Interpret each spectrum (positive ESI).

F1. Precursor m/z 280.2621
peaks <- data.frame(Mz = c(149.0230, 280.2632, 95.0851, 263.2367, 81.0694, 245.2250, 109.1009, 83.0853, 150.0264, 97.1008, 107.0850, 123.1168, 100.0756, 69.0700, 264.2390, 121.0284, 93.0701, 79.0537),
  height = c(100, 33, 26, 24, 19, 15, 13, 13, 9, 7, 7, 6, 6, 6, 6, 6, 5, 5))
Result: The ion is C18H34NO+. Retention 821 s.
Peak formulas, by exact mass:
- 280.2632 C18H34NO+ precursor
- 263.2367 C18H31O+ (loss of NH3)
- 245.2250 C18H29+ (loss of H2O + NH3)
- 123.1168 C9H15+
- 109.1009 C8H13+
- 107.0850 C8H11+
- 100.0756 C5H10NO+
- 97.1008 C7H13+
- 95.0851 C7H11+
- 93.0701 C7H9+
- 83.0853 C6H11+
- 81.0694 C6H9+
- 79.0537 C6H7+
- 69.0700 C5H9+

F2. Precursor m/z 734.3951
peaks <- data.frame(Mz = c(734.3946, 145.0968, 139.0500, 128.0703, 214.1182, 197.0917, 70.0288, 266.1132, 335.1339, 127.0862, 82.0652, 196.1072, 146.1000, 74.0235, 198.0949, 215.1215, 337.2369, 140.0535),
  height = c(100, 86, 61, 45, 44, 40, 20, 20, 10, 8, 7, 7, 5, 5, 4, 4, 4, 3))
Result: Low-mass fragments fit 145.0968 C6H13N2O2+, 139.0500 C6H7N2O2+, 82.0652 C5H8N+, 74.0235 C2H4NO2+, 70.0288 C3H4NO+. Retention 601 s.

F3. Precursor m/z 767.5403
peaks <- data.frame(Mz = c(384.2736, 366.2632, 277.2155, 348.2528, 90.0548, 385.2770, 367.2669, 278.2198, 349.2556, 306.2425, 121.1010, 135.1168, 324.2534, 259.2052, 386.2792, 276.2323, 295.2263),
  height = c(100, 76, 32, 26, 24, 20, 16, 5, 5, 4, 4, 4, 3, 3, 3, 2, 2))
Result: Tentative composition C42H75N2O10+. Retention 621 s.
Peak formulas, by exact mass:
- 384.2736 C21H38NO5+
- 366.2632 C21H36NO4+
- 348.2528 C21H34NO3+
- 306.2425 C19H32NO2+
- 277.2155 C18H29O2+
- 90.0548 C3H8NO2+

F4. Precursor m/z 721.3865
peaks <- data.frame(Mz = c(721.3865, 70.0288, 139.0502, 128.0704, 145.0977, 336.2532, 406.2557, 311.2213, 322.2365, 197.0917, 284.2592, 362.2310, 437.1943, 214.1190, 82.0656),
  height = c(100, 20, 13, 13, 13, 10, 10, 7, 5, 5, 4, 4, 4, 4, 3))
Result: Low-mass fragments fit 82.0656 C5H8N+, 70.0288 C3H4NO+. Retention 617 s.

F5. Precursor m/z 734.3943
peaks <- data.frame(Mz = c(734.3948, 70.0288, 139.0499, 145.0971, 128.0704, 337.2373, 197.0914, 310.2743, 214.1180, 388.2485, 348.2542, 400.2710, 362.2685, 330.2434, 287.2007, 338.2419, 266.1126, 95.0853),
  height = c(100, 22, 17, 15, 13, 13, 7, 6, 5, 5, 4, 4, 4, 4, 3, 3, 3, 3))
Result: Candidate ion formulas, none certain: C36H56N5O11+, score 0.12. Low-mass fragments fit 139.0499 C6H7N2O2+, 95.0853 C7H11+, 70.0288 C3H4NO+. Retention 631 s.

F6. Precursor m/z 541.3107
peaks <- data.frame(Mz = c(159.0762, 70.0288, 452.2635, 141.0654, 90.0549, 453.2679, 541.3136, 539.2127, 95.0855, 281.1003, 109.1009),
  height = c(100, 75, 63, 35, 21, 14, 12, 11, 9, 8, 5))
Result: Tentative composition C27H45N2O9+. Retention 613 s.
Peak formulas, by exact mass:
- 541.3136 C27H45N2O9+ precursor
- 452.2635 C24H38NO7+ (loss of C3H7NO2)
- 281.1003 C14H17O6+
- 159.0762 C6H11N2O3+
- 141.0654 C6H9N2O2+
- 109.1009 C8H13+
- 95.0855 C7H11+
- 90.0549 C3H8NO2+
- 70.0288 C3H4NO+

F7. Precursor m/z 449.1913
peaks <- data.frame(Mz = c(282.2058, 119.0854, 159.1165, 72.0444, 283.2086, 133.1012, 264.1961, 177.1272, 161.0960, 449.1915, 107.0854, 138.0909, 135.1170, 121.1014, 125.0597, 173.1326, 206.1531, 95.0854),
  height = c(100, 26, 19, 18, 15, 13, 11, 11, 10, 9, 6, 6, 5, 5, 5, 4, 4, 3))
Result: Candidate ion formulas, none certain: C22H29N2O8+, score 0.13. Low-mass fragments fit 159.1165 C12H15+, 135.1170 C10H15+, 133.1012 C10H13+, 119.0854 C9H11+, 107.0854 C8H11+, 72.0444 C3H6NO+. Retention 642 s.

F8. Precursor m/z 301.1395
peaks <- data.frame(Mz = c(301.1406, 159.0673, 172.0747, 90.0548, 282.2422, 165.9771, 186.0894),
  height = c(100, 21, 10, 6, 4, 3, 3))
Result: Tentative composition C16H22NaO4+. Another ion of the same compound would help confirm this. Retention 737 s.

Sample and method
Source: Burkholderia cenocepacia
Mass spectrometer: impact II
Sample metadata: medium: M9 minimal medium; method: positive mode, impact II; extract: C18 SPE; strain: J2315
Title: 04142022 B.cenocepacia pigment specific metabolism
